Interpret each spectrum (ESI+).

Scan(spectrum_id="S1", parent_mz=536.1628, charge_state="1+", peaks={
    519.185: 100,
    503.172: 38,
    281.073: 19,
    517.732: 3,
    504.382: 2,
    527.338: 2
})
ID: Reads as siloxane background ion. A better scan would help confirm this. Confidence 0.93. Retention time: 523 s.

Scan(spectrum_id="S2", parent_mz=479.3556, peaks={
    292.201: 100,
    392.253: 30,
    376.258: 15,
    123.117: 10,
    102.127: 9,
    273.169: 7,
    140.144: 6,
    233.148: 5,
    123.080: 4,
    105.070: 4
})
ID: Small ions: 140.144 C9H18N+, 123.117 C9H15+, 102.127 C6H16N+. Formula: undetermined. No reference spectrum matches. Retention time: 417 s.

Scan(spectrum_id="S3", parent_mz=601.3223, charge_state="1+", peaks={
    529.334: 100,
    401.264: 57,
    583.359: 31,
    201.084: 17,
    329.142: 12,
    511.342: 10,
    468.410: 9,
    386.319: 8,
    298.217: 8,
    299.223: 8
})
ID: [M+H]+ of C30H48O12; probably (AA-BD)3 cyclic, O=C1CCCCC(=O)OCCCCOC(=O)CCCCC(=O)OCCCCOC(=O)CCCCC(=O)OCCCCO1 or a near isomer. A better scan would help confirm this. Confidence 0.73. Retention time: 584 s.
Chance of each structure for C30H48O12 [M+H]+: (AA-BD)3 cyclic, O=C1CCCCC(=O)OCCCCOC(=O)CCCCC(=O)OCCCCOC(=O)CCCCC(=O)OCCCCO1, p=25%; none of these, p=75%
Fragment ions: 529.334: C28H49O9+ (C2O3 lost); 401.264: C25H37O4+; 329.142: C12H25O10+; 299.223: C17H31O4+

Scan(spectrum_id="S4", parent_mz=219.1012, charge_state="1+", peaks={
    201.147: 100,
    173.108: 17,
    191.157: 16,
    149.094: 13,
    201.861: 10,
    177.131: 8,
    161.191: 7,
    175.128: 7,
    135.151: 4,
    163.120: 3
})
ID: The ion is C13H15O3+. A better scan would help confirm this. Some main peaks are unassigned, so the spectrum may be mixed. Retention time: 404 s.

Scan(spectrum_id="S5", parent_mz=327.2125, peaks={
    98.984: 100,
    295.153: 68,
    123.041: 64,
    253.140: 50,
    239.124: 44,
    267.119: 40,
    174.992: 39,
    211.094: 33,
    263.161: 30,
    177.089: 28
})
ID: Formula: undetermined. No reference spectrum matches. Retention time: 367 s.

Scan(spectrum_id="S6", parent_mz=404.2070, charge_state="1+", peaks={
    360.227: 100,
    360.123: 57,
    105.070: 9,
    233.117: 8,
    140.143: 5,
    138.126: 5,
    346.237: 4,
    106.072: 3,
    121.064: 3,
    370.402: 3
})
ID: Ion formula probably C22H30NO6+. A better scan would help confirm this. Some main peaks are unassigned, so the spectrum may be mixed. Retention time: 451 s.

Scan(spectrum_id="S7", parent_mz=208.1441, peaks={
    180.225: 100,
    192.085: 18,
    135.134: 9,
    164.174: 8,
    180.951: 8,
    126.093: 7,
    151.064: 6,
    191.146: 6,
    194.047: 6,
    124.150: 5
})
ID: The ion is C11H18N3O+. A better scan would help confirm this. Retention time: 530 s.

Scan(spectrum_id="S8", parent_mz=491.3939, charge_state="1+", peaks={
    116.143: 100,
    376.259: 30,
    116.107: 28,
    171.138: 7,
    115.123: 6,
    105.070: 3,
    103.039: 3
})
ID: Small ions: 116.143 C7H18N+, 115.123 C6H15N2+. Formula candidates: C28H51N4O3+ 0.10. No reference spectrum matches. Retention time: 532 s.

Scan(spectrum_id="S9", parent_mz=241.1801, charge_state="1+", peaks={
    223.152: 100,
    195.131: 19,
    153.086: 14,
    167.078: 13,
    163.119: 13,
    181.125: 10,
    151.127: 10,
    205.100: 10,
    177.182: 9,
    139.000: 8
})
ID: The ion is C14H25O3+. A better scan would help confirm this. Some main peaks are unassigned, so the spectrum may be mixed. Retention time: 562 s.

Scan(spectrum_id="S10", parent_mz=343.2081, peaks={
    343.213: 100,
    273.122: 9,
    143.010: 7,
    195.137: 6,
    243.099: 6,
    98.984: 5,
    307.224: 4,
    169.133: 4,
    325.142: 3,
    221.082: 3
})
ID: Formula: undetermined. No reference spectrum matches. Retention time: 429 s.

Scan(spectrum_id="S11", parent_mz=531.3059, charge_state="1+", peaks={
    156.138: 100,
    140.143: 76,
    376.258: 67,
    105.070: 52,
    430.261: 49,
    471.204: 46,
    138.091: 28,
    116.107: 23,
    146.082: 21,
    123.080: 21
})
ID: Small ions: 140.143 C9H18N+. Formula: undetermined. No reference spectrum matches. Retention time: 597 s.

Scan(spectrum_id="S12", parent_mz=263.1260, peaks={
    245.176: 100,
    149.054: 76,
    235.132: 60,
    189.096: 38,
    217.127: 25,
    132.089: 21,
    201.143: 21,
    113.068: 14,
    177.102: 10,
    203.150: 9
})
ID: The ion is C15H19O4+. A better scan would help confirm this. Some main peaks are unassigned, so the spectrum may be mixed. Retention time: 434 s.

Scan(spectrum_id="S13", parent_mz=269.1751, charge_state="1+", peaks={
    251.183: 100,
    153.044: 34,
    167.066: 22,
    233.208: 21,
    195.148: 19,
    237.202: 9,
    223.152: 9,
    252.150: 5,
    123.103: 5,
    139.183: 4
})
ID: The ion is C15H25O4+. A better scan would help confirm this. Some main peaks are unassigned, so the spectrum may be mixed. Retention time: 569 s.

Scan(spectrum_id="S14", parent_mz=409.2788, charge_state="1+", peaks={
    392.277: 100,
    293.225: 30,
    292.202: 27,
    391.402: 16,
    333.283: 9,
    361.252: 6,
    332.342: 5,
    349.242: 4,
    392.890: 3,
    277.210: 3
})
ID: Ion formula probably C21H37N4O4+. This ion alone may not settle the call. Confidence 0.54. Retention time: 391 s.
Fragment ions: 292.202: C16H26N3O2+ (C5H11NO2 lost)

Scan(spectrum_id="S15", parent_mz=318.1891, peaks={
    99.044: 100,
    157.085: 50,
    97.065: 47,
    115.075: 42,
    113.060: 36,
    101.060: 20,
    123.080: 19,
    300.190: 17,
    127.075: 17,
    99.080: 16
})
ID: Formula candidates: C15H28NO6+ 0.26. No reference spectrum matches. Retention time: 366 s.

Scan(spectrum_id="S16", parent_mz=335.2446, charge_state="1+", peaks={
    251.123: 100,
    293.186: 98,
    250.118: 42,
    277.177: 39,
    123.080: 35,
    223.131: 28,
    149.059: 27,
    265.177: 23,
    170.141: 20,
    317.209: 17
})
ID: Formula: undetermined. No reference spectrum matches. Retention time: 444 s.

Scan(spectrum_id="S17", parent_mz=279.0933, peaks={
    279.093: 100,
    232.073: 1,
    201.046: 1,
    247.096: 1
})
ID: Ion formula probably C18H16OP+. Retention time: 437 s.

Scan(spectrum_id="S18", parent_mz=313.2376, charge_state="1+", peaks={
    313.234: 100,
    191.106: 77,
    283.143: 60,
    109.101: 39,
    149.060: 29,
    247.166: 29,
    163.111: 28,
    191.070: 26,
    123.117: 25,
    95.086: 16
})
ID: Ion formula probably C18H33O4+. A better scan would help confirm this. Retention time: 562 s.

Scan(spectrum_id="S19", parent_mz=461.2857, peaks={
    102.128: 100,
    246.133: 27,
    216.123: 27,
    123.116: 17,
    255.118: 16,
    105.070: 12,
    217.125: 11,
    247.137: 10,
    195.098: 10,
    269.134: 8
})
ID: Small ions: 105.070 C8H9+, 102.128 C6H16N+. Formula: undetermined. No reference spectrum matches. Retention time: 426 s.

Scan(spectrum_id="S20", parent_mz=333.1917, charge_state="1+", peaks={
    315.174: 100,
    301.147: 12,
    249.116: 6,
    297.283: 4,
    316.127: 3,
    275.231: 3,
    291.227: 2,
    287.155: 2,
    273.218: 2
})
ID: The ion is C17H25N4O3+. A better scan would help confirm this. Some main peaks are unassigned, so the spectrum may be mixed. Retention time: 402 s.

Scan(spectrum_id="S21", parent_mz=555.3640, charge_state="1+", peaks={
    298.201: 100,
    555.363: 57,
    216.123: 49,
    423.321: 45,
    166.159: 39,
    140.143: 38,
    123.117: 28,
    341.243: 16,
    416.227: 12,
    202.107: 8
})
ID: Precursor loses C5H8O4 to 423.321. Small ions: 140.143 C9H18N+. Formula: undetermined. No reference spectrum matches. Retention time: 448 s.

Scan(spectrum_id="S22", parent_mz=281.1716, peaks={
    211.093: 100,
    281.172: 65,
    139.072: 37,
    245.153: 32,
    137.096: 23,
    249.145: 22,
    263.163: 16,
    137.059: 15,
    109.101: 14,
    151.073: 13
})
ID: The ion is C16H25O4+. Retention time: 380 s.

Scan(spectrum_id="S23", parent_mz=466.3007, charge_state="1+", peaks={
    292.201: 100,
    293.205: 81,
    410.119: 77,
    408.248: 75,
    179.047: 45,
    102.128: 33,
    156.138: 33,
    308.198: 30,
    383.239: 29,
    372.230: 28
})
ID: Small ions: 102.128 C6H16N+. Formula: undetermined. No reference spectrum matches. Retention time: 414 s.

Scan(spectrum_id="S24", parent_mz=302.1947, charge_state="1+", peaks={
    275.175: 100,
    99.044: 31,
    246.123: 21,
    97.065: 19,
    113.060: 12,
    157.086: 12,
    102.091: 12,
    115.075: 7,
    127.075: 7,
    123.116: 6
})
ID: Formula candidates: C15H28NO5+ 0.45. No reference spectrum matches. Retention time: 362 s.

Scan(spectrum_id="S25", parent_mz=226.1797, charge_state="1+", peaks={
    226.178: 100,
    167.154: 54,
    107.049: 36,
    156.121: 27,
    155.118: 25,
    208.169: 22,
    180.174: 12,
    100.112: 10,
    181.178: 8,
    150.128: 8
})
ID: Likely formula C13H23NO2 ([M+H]+, ion C13H24NO2+). Retention time: 404 s.

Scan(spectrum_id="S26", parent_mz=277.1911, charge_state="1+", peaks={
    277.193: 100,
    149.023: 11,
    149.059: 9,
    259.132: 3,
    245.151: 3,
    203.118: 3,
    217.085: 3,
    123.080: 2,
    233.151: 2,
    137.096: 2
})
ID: Formula candidates: C14H30O3P+ 0.10. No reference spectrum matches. Retention time: 454 s.

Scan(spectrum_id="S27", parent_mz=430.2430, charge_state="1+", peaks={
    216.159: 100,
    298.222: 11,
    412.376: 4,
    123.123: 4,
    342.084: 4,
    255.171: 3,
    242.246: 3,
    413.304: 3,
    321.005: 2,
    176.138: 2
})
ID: Likely COC(=O)CCC(=O)OCCN1C(C)(C)CC(OC(=O)CCC(=O)OC)CC1(C)C (C21H35NO8, [M+H]+). A better scan would help confirm this. Confidence 0.73. Retention time: 527 s.
Chance of each structure for C21H35NO8 [M+H]+: COC(=O)CCC(=O)OCCN1C(C)(C)CC(OC(=O)CCC(=O)OC)CC1(C)C, p=73%; none of these, p=27%
Fragment ions: 216.159: C11H22NO3+

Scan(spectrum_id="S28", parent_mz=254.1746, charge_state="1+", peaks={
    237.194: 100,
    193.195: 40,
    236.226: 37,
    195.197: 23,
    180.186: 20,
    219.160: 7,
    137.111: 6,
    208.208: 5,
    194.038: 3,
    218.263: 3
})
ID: The ion is C14H24NO3+. A better scan would help confirm this. Some main peaks are unassigned, so the spectrum may be mixed. Retention time: 406 s.

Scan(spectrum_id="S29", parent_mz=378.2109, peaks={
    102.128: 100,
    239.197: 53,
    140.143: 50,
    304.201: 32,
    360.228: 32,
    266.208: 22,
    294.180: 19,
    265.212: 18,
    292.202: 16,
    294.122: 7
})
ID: Small ions: 140.143 C9H18N+, 102.128 C6H16N+. Formula: undetermined. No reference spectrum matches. Retention time: 420 s.

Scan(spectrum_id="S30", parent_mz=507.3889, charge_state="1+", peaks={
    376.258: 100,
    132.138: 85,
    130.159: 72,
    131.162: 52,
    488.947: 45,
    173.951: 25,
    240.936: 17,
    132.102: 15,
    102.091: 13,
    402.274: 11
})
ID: Ion formula probably C28H51N4O4+. A better scan would help confirm this. Confidence 0.74. Retention time: 517 s.
Fragment ions: 376.258: C21H34N3O3+ (C7H17NO lost); 132.138: C7H18NO+; 132.102: C6H14NO2+; 130.159: C8H20N+; 102.091: C5H12NO+

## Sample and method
Source: Homo sapiens
Instrument: LTQ Orbitrap Velos
Method: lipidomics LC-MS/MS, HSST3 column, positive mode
Material: primary lung fibroblasts
Time: 24 h
Treatment: mock infection (control)
Study: Primary human fibroblasts Lipidome response to an icMERS coronavirus (GNPS)
